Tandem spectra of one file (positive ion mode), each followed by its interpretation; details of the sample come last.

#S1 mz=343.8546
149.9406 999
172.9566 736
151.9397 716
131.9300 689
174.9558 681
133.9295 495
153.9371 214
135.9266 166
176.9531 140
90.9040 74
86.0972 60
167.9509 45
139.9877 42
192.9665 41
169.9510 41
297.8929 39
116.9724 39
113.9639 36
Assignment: Likely inorganic or metal-containing ion. (p = 0.80). RT 528 s.

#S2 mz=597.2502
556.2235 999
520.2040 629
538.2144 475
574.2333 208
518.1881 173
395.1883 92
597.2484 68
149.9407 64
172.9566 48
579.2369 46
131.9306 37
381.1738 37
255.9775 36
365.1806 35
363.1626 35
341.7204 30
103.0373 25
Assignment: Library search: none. Candidate ion formulas, none certain: C27H42N4O7PS+ 0.12. RT 528 s.

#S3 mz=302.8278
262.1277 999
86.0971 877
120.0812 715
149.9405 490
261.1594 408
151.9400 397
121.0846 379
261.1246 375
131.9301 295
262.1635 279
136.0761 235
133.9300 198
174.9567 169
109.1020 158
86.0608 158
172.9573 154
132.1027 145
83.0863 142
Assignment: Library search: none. No formula scored well. Fragments with one fitting formula: 86.0971 C5H12N+, 86.0608 C4H8NO+, 83.0863 C6H11+. Commonly read as 86.0971 (leucine or isoleucine immonium), though other structures fit. RT 528 s.

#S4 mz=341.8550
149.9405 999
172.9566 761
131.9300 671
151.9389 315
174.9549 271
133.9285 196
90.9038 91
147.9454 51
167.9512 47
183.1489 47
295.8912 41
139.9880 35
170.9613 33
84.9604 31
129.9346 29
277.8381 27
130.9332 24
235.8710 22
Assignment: Likely inorganic or metal-containing ion. (p = 0.80). RT 529 s.

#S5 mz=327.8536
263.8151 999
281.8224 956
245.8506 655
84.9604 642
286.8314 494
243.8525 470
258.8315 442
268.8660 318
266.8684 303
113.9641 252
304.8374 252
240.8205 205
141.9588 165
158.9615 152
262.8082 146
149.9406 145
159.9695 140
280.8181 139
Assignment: Likely inorganic or metal-containing ion. (p = 0.80). RT 531 s.

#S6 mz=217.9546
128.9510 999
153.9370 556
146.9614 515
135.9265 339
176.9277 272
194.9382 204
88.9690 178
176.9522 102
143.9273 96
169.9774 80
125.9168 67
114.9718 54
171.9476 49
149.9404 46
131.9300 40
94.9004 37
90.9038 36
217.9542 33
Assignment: Likely inorganic or metal-containing ion. (p = 0.80). RT 533 s.

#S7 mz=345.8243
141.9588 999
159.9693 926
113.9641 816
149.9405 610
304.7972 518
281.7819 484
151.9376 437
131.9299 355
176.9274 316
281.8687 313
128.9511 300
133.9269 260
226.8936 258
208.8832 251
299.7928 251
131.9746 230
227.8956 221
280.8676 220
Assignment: Likely inorganic or metal-containing ion. (p = 0.80). RT 535 s.

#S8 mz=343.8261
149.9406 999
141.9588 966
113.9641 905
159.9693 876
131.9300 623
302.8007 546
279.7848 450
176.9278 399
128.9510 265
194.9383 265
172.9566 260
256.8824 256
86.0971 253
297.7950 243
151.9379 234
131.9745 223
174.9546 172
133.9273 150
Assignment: Likely inorganic or metal-containing ion. (p = 0.80). RT 537 s.

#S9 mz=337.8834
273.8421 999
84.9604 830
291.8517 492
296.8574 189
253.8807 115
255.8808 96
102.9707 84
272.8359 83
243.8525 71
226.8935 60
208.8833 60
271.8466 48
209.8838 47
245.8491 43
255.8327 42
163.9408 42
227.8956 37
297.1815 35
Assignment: Likely inorganic or metal-containing ion. (p = 0.80). RT 541 s.

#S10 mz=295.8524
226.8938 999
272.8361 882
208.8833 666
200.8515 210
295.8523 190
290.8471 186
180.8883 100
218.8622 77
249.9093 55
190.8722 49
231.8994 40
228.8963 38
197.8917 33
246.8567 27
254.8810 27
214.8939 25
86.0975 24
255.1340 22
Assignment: Likely inorganic or metal-containing ion. (p = 0.80). RT 542 s.

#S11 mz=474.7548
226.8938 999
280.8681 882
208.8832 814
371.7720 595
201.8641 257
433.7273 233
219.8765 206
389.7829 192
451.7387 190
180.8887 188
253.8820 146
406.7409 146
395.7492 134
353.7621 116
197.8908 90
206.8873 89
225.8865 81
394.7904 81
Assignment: Likely inorganic or metal-containing ion. (p = 0.80). RT 543 s.

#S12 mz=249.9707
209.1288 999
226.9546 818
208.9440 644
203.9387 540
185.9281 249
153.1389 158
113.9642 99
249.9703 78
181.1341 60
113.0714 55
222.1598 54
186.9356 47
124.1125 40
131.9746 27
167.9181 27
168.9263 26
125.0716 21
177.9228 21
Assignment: Likely inorganic or metal-containing ion. (p = 0.80). RT 546 s.

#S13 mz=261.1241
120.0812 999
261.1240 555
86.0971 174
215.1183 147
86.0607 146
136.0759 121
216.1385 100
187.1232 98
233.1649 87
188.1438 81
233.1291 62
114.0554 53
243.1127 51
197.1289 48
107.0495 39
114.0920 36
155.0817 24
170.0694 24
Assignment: Likely cyclo(-L-Phe-D-6-Hyp), O=C1C(Cc2ccccc2)N=C(O)C2(O)CCCN12 or a close isomer (C14H16N2O3, [M+H]+). Likely class: Carboxylic acids and derivatives. (p = 0.71). RT 547 s.
Structure candidates for C14H16N2O3 [M+H]+, most likely first: 0.30 cyclo(Phe-4-Hyp), O=C1C(Cc2ccccc2)N=C(O)C2CC(O)CN12; 0.22 cyclo(-L-Phe-D-6-Hyp), O=C1C(Cc2ccccc2)N=C(O)C2(O)CCCN12; 0.08 O=C1NC(Cc2ccccc2)C(=O)N2CCC(O)C12; 0.06 3S-hydroxylcyclo(S-Pro-S-Phe), O=C1NC(Cc2ccccc2)C(=O)N2C(O)CCC12; 0.34 something else
Fragment ions: 86.0607 C4H8NO+ (C10H9NO2 lost); 86.0971 C5H12N+ (C9H5NO3 lost); 114.0554 C5H8NO2+ (C9H9NO lost); 120.0812 C8H10N+ (C6H7NO3 lost); 136.0759 C8H10NO+ (C6H7NO2 lost); 187.1232 C12H15N2+ (C2H2O3 lost); 215.1183 C13H15N2O+ (CH2O2 lost); 233.1291 C13H17N2O2+ (CO lost); 243.1127 C14H15N2O2+ (H2O lost); 261.1240 C14H17N2O3+ (precursor)

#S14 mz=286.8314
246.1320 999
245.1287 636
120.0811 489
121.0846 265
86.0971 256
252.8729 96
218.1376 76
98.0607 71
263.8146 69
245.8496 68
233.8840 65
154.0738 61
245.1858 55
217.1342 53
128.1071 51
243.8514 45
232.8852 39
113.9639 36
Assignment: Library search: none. No formula scored well. Fragments with one fitting formula: 86.0971 C5H12N+. Commonly read as 86.0971 (leucine or isoleucine immonium), though other structures fit. RT 547 s.

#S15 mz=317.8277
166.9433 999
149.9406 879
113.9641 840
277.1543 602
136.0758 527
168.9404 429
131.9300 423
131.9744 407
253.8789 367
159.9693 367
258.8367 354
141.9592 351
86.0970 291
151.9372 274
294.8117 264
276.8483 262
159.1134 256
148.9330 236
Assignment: Likely inorganic or metal-containing ion. (p = 0.80). RT 547 s.

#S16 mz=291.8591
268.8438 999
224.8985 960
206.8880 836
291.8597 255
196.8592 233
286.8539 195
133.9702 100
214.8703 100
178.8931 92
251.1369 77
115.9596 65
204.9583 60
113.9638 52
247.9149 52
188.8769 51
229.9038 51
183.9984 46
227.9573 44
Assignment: Likely inorganic or metal-containing ion. (p = 0.80). RT 548 s.

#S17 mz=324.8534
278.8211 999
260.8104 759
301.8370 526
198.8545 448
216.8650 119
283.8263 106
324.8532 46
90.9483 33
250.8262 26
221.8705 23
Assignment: Likely inorganic or metal-containing ion. (p = 0.80). RT 548 s.

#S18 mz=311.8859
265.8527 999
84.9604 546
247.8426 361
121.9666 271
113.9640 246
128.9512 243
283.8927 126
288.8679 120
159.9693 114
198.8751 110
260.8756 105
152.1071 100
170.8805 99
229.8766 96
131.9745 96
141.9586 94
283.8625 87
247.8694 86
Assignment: Likely inorganic or metal-containing ion. (p = 0.80). RT 548 s.

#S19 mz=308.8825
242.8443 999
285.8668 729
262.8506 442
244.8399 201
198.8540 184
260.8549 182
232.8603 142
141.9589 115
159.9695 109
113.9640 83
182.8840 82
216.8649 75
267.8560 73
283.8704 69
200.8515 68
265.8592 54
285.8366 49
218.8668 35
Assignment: Likely inorganic or metal-containing ion. (p = 0.80). RT 549 s.

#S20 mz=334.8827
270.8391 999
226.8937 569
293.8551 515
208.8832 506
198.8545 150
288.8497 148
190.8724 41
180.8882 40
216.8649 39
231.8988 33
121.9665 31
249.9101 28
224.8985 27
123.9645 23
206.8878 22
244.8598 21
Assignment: Likely inorganic or metal-containing ion. (p = 0.80). RT 550 s.

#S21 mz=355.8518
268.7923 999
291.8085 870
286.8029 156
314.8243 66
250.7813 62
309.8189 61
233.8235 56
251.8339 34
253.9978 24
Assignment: Likely inorganic or metal-containing ion. (p = 0.80). RT 551 s.

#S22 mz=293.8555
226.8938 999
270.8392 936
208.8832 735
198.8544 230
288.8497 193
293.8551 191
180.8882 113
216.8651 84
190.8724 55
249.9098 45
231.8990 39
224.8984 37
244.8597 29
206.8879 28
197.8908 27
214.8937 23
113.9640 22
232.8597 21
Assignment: Likely inorganic or metal-containing ion. (p = 0.80). RT 553 s.

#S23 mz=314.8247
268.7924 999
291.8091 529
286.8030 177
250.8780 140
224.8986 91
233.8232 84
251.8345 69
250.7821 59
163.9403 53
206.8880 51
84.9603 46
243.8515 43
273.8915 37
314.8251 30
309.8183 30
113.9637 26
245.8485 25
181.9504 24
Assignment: Likely inorganic or metal-containing ion. (p = 0.80). RT 554 s.

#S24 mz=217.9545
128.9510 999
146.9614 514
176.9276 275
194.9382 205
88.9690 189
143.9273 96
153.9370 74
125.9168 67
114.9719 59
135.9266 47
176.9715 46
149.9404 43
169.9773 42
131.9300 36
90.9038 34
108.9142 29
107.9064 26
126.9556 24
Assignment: Likely inorganic or metal-containing ion. (p = 0.80). RT 560 s.

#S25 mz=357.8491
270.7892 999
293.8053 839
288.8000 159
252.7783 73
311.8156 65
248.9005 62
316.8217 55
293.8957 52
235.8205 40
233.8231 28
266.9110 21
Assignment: Likely inorganic or metal-containing ion. (p = 0.80). RT 562 s.

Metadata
Instrument: Q Exactive
Sample: method: native ESI with post-column iron addition; run type: medium control; extract: PPL SPE, acidified to pH 2; medium: iron-free medium
Project: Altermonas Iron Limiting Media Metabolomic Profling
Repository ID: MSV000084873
